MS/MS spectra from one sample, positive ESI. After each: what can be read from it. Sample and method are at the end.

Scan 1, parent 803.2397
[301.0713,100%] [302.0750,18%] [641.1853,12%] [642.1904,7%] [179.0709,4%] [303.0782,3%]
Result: Best ion formula, uncertain: C29H48NaO24+. Another ion of the same compound would help confirm this. Estimated probability 0.58. Retention 4.6 min.

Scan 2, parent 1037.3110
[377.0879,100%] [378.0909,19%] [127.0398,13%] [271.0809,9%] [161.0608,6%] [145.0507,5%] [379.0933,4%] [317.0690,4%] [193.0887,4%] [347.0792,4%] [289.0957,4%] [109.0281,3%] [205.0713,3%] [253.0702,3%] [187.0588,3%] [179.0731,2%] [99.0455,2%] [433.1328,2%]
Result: Best ion formula, uncertain: C47H55O26+. What was isolated is the M+2 isotope of that ion. Estimated probability 0.66. Retention 4.4 min.

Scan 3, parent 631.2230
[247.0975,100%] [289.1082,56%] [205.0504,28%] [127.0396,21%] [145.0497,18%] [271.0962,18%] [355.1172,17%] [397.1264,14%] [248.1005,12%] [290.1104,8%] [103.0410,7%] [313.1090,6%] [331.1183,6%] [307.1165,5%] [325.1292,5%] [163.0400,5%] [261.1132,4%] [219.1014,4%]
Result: Best ion formula, uncertain: C28H39O16+. Estimated probability 0.54. Retention 4.0 min.
Assigned peaks: 331.1183 C18H19O6+; 325.1292 C16H21O7+; 313.1090 C18H17O5+; 307.1165 C16H19O6+; 289.1082 C16H17O5+; 271.0962 C16H15O4+; 261.1132 C15H17O4+; 247.0975 C14H15O4+; 219.1014 C13H15O3+; 205.0504 C11H9O4+; 163.0400 C9H7O3+; 145.0497 C6H9O4+; 127.0396 C6H7O3+

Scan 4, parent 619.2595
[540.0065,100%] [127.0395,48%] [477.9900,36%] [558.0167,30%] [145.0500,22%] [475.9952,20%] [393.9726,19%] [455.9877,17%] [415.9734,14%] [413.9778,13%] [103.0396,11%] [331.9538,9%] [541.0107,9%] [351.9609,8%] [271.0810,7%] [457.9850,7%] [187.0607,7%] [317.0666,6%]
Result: Likely formula C28H42O15 ([M+H]+, ion C28H43O15+). Much of the strong signal is not assigned to this ion. Retention 4.3 min.

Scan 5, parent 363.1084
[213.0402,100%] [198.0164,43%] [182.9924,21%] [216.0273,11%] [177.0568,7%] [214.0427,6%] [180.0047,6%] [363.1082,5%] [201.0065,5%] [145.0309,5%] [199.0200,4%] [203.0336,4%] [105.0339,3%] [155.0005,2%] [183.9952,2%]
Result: [M+H]+ of C18H18O8; a weak lead is COc1ccc(C2CC(=O)c3c(OC)c(O)c(OC)c(O)c3O2)cc1O or something close to it. Estimated probability 0.51. Retention 4.6 min.
Assigned peaks: 363.1082 precursor; 213.0402 C9H9O6+; 177.0568 C10H9O3+
Possible structures for C18H18O8 [M+H]+ (probability): COc1cc(C2CC(=O)c3c(O)c(OC)c(O)c(OC)c3O2)ccc1O (in silico), p=0.08; COc1ccc(O)cc1C1CC(=O)c2c(O)c(OC)c(O)c(OC)c2O1, p=0.05; COc1ccc(C2CC(=O)c3c(OC)c(O)c(OC)c(O)c3O2)cc1O, p=0.04; none of these, p=0.83

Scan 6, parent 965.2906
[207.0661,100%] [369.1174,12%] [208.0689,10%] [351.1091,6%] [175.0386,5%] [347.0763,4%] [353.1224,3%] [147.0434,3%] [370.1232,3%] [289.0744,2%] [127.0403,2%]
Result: Best ion formula, uncertain: C44H53O24+. Estimated probability 0.56. Retention 4.2 min.
Assigned peaks: 369.1174 C17H21O9+; 351.1091 C17H19O8+; 207.0661 C11H11O4+; 175.0386 C10H7O3+

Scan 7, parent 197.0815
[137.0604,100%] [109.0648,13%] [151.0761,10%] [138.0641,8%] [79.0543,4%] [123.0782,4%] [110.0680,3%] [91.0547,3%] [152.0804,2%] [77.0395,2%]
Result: Likely formula C10H12O4 ([M+H]+, ion C10H13O4+). Estimated probability 0.89. Retention 3.4 min.
Assigned peaks: 151.0761 C9H11O2+ (loss of CH2O2); 137.0604 C8H9O2+ (loss of C2H4O2); 109.0648 C7H9O+ (loss of C3H4O3)

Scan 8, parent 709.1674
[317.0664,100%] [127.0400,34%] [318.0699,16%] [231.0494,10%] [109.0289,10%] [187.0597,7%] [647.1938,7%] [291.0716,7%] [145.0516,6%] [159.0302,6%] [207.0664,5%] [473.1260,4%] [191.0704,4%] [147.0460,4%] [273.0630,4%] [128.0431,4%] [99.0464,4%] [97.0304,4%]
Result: Likely formula C31H32O19 ([M+H]+, ion C31H33O19+). Likely class: Flavonoids. Estimated probability 0.88. Retention 4.5 min.
Assigned peaks: 317.0664 C16H13O7+; 291.0716 C11H15O9+; 231.0494 C9H11O7+; 207.0664 C11H11O4+; 191.0704 C11H11O3+; 187.0597 C8H11O5+; 159.0302 C6H7O5+; 147.0460 C9H7O2+; 127.0400 C6H7O3+; 109.0289 C6H5O2+

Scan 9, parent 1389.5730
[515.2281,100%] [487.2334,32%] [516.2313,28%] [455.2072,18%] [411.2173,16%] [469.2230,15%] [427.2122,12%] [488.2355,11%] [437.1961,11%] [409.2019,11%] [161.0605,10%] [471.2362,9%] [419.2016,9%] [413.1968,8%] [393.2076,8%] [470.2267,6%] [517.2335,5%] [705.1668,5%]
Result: Best ion formula, uncertain: C68H93O30+. Estimated probability 0.63. Retention 4.3 min.
Assigned peaks: 487.2334 C27H35O8+; 469.2230 C27H33O7+; 455.2072 C26H31O7+; 437.1961 C26H29O6+; 427.2122 C25H31O6+; 419.2016 C30H27O2+; 413.1968 C24H29O6+; 411.2173 C25H31O5+; 409.2019 C25H29O5+; 393.2076 C25H29O4+; 161.0605 C10H9O2+
Possible structures for C34H46O15 [2M+H]+ (probability): Nomilin glucoside, CC(=O)OC1CC(=O)OC(C)(C)C2CC(=O)C3(C)C(CCC(C)(C(OC4OC(CO)C(O)C(O)C4O)c4ccoc4)C34OC4C(=O)O)C12C, p=0.16; CC(=O)OC(CC(=O)O)C1(C)C(C(C)(C)OC2OC(CO)C(O)C(O)C2O)CC(=O)C2(C)C1CCC1(C)C(c3ccoc3)OC(=O)C3OC312, p=0.05; none of these, p=0.79

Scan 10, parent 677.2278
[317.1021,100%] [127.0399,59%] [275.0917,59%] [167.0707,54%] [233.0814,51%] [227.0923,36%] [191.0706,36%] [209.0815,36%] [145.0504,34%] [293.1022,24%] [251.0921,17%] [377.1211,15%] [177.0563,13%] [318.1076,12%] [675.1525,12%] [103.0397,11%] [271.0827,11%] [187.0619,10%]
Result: Low-mass fragments fit 103.0397 C4H7O3+. Tentative formulas, best first: C36H37O13+ (94% of fragment height). Retention 4.3 min.

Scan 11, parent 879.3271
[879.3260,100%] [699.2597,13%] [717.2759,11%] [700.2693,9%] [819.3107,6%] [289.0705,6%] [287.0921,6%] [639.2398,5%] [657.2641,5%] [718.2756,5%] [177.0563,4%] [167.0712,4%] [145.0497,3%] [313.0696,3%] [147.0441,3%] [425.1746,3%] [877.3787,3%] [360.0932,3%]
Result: Best ion formula, uncertain: C40H56NaO20+. Estimated probability 0.54. Retention 5.0 min.
Assigned peaks: 879.3260 precursor; 717.2759 C34H46NaO15+; 699.2597 C34H44NaO14+; 177.0563 C10H9O3+; 167.0712 C9H11O3+; 147.0441 C9H7O2+; 145.0497 C6H9O4+

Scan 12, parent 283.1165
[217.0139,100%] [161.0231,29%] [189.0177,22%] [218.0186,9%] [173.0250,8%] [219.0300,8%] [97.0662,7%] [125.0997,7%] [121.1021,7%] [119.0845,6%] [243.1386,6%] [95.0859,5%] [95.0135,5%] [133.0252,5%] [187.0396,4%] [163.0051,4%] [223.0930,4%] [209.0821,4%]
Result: Low-mass fragments fit 121.1021 C9H13+, 97.0662 C6H9O+. Retention 6.8 min.

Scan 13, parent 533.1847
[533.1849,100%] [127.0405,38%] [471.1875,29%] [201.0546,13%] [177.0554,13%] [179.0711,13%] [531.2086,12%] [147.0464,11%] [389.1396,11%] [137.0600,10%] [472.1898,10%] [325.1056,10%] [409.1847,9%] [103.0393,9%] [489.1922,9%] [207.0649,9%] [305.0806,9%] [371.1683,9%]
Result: Likely formula C21H34O14 ([M+Na]+, ion C21H34NaO14+). A better scan would help confirm this. Estimated probability 0.87. Retention 3.6 min.
Assigned peaks: 533.1849 precursor; 471.1875 C20H32NaO11+ (loss of CH2O3); 409.1847 C19H30NaO8+; 371.1683 C16H28NaO8+; 179.0711 C10H11O3+; 177.0554 C10H9O3+; 137.0600 C8H9O2+; 127.0405 C6H7O3+; 103.0393 C4H7O3+

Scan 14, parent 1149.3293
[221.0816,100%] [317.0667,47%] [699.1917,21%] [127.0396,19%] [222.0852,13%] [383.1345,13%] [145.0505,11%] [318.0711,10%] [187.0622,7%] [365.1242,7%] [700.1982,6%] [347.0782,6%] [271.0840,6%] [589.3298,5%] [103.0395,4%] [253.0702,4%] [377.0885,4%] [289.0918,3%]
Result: Best ion formula, uncertain: C52H58N2NaO26+. Another ion of the same compound would help confirm this. Estimated probability 0.77. Retention 4.8 min.
Assigned peaks: 221.0816 C12H13O4+; 187.0622 C8H11O5+; 145.0505 C6H9O4+; 127.0396 C6H7O3+; 103.0395 C4H7O3+

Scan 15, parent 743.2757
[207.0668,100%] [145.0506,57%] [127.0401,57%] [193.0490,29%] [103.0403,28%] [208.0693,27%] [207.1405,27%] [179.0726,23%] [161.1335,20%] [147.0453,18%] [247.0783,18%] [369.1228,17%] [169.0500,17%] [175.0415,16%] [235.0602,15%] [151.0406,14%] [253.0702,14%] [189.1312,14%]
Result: Low-mass fragments fit 161.1335 C12H17+. Tentative formulas, best first: C29H47N2O20+ (96% of fragment height). Retention 4.5 min.

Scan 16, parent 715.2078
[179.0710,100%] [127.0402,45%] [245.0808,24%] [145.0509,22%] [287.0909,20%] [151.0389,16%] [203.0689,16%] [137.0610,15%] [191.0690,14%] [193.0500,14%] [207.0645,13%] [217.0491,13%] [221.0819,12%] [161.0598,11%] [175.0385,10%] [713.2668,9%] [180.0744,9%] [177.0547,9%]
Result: Best ion formula, uncertain: C31H39O19+. Estimated probability 0.52. Retention 3.9 min.
Assigned peaks: 287.0909 C16H15O5+; 245.0808 C14H13O4+; 221.0819 C12H13O4+; 217.0491 C12H9O4+; 207.0645 C11H11O4+; 193.0500 C10H9O4+; 179.0710 C10H11O3+; 177.0547 C10H9O3+; 175.0385 C10H7O3+; 161.0598 C10H9O2+; 151.0389 C8H7O3+; 145.0509 C6H9O4+; 137.0610 C8H9O2+; 127.0402 C6H7O3+

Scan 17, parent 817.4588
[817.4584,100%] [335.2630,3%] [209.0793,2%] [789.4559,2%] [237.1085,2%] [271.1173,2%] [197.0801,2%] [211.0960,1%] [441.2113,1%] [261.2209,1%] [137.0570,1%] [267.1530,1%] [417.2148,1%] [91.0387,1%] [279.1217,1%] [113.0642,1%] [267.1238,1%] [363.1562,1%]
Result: Likely formula C41H62N8O8 ([M+Na]+, ion C41H62N8NaO8+). Likely class: Carboxylic acids and derivatives. Another ion of the same compound would help confirm this. Estimated probability 0.87. Retention 6.1 min.
Assigned peaks: 817.4584 precursor; 91.0387 C3H7O3+

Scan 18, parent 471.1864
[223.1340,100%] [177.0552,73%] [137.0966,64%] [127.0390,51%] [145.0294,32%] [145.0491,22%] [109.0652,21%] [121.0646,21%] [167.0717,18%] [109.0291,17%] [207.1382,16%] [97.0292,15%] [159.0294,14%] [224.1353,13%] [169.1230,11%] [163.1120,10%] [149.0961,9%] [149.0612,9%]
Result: Best ion formula, uncertain: C22H31O11+. Estimated probability 0.78. Retention 4.0 min.
Assigned peaks: 223.1340 C13H19O3+; 207.1382 C13H19O2+; 177.0552 C10H9O3+; 169.1230 C10H17O2+; 167.0717 C9H11O3+; 163.1120 C11H15O+; 159.0294 C6H7O5+; 149.0961 C10H13O+; 149.0612 C9H9O2+; 145.0491 C6H9O4+; 145.0294 C9H5O2+; 137.0966 C9H13O+; 127.0390 C6H7O3+; 121.0646 C8H9O+; 109.0652 C7H9O+; 109.0291 C6H5O2+; 97.0292 C5H5O2+

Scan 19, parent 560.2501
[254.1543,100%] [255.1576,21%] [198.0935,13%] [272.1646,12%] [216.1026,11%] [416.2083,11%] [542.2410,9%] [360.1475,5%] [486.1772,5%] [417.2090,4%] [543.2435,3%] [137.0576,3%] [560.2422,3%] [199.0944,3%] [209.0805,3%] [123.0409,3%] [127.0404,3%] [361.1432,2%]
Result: Tentative formulas, best first: C27H39NNaO10+ (97% of fragment height). Retention 5.4 min.

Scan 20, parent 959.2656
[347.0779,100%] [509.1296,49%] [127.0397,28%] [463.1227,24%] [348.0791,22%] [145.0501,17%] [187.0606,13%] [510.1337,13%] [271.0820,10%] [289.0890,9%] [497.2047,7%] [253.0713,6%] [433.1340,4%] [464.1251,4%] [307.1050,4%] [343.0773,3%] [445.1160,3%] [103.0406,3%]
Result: Best ion formula, uncertain: C41H51O26+. Estimated probability 0.87. Retention 3.9 min.
Assigned peaks: 509.1296 C23H25O13+; 497.2047 C24H33O11+; 433.1340 C18H25O12+; 347.0779 C17H15O8+; 289.0890 C19H13O3+; 271.0820 C12H15O7+; 253.0713 C12H13O6+; 187.0606 C8H11O5+; 145.0501 C6H9O4+; 127.0397 C6H7O3+

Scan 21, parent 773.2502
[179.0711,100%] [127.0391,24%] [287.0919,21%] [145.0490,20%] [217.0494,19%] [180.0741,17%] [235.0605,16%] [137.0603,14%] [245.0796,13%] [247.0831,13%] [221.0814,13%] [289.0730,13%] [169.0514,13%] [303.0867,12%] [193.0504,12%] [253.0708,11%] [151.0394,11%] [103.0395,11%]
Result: Best ion formula, uncertain: C34H45O20+. Estimated probability 0.80. Retention 3.9 min.
Assigned peaks: 303.0867 C16H15O6+; 289.0730 C15H13O6+; 287.0919 C16H15O5+; 253.0708 C12H13O6+; 247.0831 C10H15O7+; 235.0605 C12H11O5+; 221.0814 C12H13O4+; 217.0494 C12H9O4+; 193.0504 C10H9O4+; 179.0711 C10H11O3+; 169.0514 C8H9O4+; 151.0394 C8H7O3+; 145.0490 C6H9O4+; 137.0603 C8H9O2+; 127.0391 C6H7O3+; 103.0395 C4H7O3+

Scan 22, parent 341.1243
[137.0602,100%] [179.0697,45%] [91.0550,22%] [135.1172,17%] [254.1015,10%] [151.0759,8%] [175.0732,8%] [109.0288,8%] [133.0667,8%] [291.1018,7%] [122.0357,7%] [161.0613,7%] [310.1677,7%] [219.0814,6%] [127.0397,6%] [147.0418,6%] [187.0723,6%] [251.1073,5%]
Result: Best ion formula, uncertain: C16H21O8+. Estimated probability 0.52. Retention 3.6 min.
Assigned peaks: 179.0697 C10H11O3+; 161.0613 C10H9O2+; 151.0759 C9H11O2+; 137.0602 C8H9O2+; 135.1172 C10H15+; 127.0397 C6H7O3+; 109.0288 C6H5O2+; 91.0550 C7H7+

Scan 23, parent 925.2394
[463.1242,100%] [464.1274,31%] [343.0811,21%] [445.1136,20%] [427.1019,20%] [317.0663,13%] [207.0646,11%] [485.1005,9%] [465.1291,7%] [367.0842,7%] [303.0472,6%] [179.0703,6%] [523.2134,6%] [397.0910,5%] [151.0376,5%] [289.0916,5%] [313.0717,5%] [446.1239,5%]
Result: Best ion formula, uncertain: C42H46NaO22+. Estimated probability 0.59. Retention 3.9 min.
Assigned peaks: 179.0703 C10H11O3+; 151.0376 C6H8NaO3+

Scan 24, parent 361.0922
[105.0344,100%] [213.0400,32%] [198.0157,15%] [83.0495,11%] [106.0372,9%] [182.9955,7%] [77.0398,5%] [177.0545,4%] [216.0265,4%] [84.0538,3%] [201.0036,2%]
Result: Best ion formula, uncertain: C16H18NaO8+. Another ion of the same compound would help confirm this. Estimated probability 0.90. Retention 4.5 min.
Assigned peaks: 213.0400 C9H9O6+; 177.0545 C10H9O3+; 105.0344 C7H5O+; 83.0495 C5H7O+; 77.0398 C6H5+

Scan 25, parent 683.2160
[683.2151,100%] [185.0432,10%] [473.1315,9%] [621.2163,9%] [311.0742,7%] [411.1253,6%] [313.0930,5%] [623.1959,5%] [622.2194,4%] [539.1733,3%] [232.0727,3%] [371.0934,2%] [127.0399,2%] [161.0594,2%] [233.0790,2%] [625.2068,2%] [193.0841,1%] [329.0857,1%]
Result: Best ion formula, uncertain: C29H40NaO17+. Estimated probability 0.80. Retention 3.9 min.
Assigned peaks: 683.2151 precursor; 623.1959 C27H36NaO15+ (loss of C2H4O2); 621.2163 C28H38NaO14+ (loss of CH2O3); 539.1733 C23H32NaO13+; 411.1253 C17H24NaO10+; 311.0742 C12H16NaO8+; 233.0790 C11H14NaO4+; 193.0841 C9H14NaO3+; 185.0432 C6H10NaO5+; 161.0594 C10H9O2+; 127.0399 C6H7O3+

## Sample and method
Source given for the study: food metagenome
Acquired on: maXis
Study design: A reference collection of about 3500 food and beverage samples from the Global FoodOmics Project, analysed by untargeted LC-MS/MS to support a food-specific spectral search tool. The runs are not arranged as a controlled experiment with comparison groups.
Material: food and beverage
Extract: ethanol
Method: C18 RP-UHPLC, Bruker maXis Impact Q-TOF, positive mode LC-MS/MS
Data set: Global Foodomics dataset 3500
